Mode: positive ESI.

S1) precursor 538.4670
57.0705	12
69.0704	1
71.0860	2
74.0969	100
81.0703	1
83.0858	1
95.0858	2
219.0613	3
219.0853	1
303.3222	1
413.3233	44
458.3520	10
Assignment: The ion is C29H64NO7+. A better scan would help confirm this. Confidence 0.92. Retention time: 5.9 min.
Annotated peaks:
- 57.0705 = C4H9+

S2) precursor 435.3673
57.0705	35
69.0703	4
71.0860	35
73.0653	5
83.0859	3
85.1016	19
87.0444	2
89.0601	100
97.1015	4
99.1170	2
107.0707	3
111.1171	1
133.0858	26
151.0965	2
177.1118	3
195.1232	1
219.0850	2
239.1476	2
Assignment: [M+H]+ of C24H50O6; a weak lead is CCCCCCCCCCCCCCOCCOCCOCCOCCOCCO or something close to it. Class: Organooxygen compounds. Confidence 0.54. Retention time: 6.1 min.
Annotated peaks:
- 57.0705 = C4H9+
- 71.0860 = C5H11+
- 73.0653 = C4H9O+
- 85.1016 = C6H13+
Ranked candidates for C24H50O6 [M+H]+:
- 54% CCCCCCCCCCCCCCOCCOCCOCCOCCOCCO
- 46% not listed

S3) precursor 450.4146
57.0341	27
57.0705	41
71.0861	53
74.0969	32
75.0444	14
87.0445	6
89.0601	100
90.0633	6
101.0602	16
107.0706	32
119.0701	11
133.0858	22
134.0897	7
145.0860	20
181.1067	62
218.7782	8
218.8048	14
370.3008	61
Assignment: Ion formula probably C25H56NO5+. Confidence 0.82. Retention time: 6.1 min.
Annotated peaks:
- 57.0341 = C3H5O+
- 57.0705 = C4H9+
- 71.0861 = C5H11+
- 75.0444 = C3H7O2+
- 87.0445 = C4H7O2+
- 101.0602 = C5H9O2+
- 107.0706 = C4H11O3+
- 119.0701 = C5H11O3+
- 145.0860 = C7H13O3+
- 181.1067 = C7H17O5+

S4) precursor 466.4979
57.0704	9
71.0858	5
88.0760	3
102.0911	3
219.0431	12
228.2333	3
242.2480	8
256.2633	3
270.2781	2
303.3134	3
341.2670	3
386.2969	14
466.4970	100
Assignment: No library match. No confident formula. Small ions: 102.0911 C5H12NO+, 88.0760 C4H10NO+, 71.0858 C5H11+, 57.0704 C4H9+. Retention time: 7.2 min.

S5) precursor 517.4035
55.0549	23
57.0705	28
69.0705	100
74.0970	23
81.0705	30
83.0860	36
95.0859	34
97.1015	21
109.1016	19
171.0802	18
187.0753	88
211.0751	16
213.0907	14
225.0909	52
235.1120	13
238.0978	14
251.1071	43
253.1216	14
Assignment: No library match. No confident formula. Small ions: 171.0802 C12H11O+, 109.1016 C8H13+, 97.1015 C7H13+, 95.0859 C7H11+, 83.0860 C6H11+. Retention time: 7.4 min.

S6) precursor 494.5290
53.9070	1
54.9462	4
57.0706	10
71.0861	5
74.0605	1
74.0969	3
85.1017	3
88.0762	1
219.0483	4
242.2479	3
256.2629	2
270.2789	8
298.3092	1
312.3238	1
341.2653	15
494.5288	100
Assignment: Ion C33H68NO+, likely [M+H]+ of C33H67NO; structure open. Confidence 0.90. Retention time: 7.4 min.
Annotated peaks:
- 57.0706 = C4H9+
- 71.0861 = C5H11+
- 74.0605 = C3H8NO+
- 74.0969 = C4H12N+
- 85.1017 = C6H13+
- 88.0762 = C4H10NO+
- 242.2479 = C15H32NO+
- 256.2629 = C16H34NO+
- 270.2789 = C17H36NO+
- 494.5288 = precursor

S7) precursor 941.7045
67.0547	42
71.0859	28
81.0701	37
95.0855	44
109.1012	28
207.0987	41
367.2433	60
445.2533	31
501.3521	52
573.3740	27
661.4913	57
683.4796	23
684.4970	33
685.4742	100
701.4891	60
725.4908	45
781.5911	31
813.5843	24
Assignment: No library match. No confident formula. Small ions: 109.1012 C8H13+, 95.0855 C7H11+, 81.0701 C6H9+, 71.0859 C5H11+, 67.0547 C5H7+. Retention time: 7.6 min.

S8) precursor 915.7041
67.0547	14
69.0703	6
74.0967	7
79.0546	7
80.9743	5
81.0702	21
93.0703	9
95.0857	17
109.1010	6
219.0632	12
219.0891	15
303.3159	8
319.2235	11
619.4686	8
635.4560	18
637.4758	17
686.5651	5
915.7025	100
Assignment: Ion C57H96NaO7+, likely [M+Na]+ of C57H96O7; structure open. A better scan would help confirm this. Confidence 0.75. Retention time: 7.8 min.
Annotated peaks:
- 67.0547 = C5H7+
- 69.0703 = C5H9+
- 79.0546 = C6H7+
- 81.0702 = C6H9+
- 93.0703 = C7H9+
- 95.0857 = C7H11+
- 109.1010 = C8H13+
- 219.0632 = C10H12NaO4+
- 686.5651 = C47H74O3+•
- 915.7025 = precursor

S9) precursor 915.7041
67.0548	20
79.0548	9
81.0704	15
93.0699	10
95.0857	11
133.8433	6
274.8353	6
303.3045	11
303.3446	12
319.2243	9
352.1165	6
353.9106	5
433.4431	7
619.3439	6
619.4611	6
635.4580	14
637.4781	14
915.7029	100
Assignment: Ion C57H96NaO7+, likely [M+Na]+ of C57H96O7; structure open. A better scan would help confirm this. Confidence 0.76. Retention time: 7.9 min.
Annotated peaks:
- 67.0548 = C5H7+
- 79.0548 = C6H7+
- 81.0704 = C6H9+
- 93.0699 = C7H9+
- 95.0857 = C7H11+
- 303.3045 = C22H39+
- 319.2243 = C18H32NaO3+
- 915.7029 = precursor

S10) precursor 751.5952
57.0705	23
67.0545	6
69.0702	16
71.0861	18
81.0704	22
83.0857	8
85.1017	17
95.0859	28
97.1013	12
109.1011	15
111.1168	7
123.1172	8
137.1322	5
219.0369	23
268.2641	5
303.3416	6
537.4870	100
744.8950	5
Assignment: [M+NH4]+ of C40H80NO8P; a weak lead is CCCCCCCCCCCCCCCCCC(=O)OCC(COP(=O)(O)OCN)OC(=O)CCCCCCCCCCCCCCCCC or something close to it. Confidence 0.51. Retention time: 7.9 min.
Annotated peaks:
- 57.0705 = C4H9+
- 67.0545 = C5H7+
- 69.0702 = C5H9+
- 71.0861 = C5H11+
- 81.0704 = C6H9+
- 83.0857 = C6H11+
- 85.1017 = C6H13+
- 95.0859 = C7H11+
- 97.1013 = C7H13+
- 109.1011 = C8H13+
- 111.1168 = C8H15+
- 123.1172 = C9H15+
- 137.1322 = C10H17+
- 268.2641 = C17H34NO+
- 537.4870 = C34H65O4+

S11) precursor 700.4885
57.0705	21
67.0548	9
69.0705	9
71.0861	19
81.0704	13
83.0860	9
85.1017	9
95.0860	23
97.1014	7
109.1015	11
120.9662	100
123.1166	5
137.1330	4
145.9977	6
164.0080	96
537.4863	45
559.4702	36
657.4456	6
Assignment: The ion is C36H72NNaO8P+. Class: Glycerophospholipids. Confidence 0.99. Retention time: 8.2 min.
Annotated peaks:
- 57.0705 = C4H9+
- 67.0548 = C5H7+
- 69.0705 = C5H9+
- 71.0861 = C5H11+
- 81.0704 = C6H9+
- 83.0860 = C6H11+
- 85.1017 = C6H13+
- 95.0860 = C7H11+
- 97.1014 = C7H13+
- 109.1015 = C8H13+
- 123.1166 = C9H15+
- 137.1330 = C10H17+
- 145.9977 = C2H6NNaO3P+
- 164.0080 = C2H8NNaO4P+
- 537.4863 = C32H66NaO4+
- 559.4702 = C34H64NaO4+
- 657.4456 = C34H67NaO8P+ loss of C2H5N

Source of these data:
Sample origin: Streptomyces sp.
MS platform: Q Exactive HF
Run details: method: high mass range acquisition
Project: Tuebingen Natural Product discover Class
Tags: Natural compounds, Streptomyces
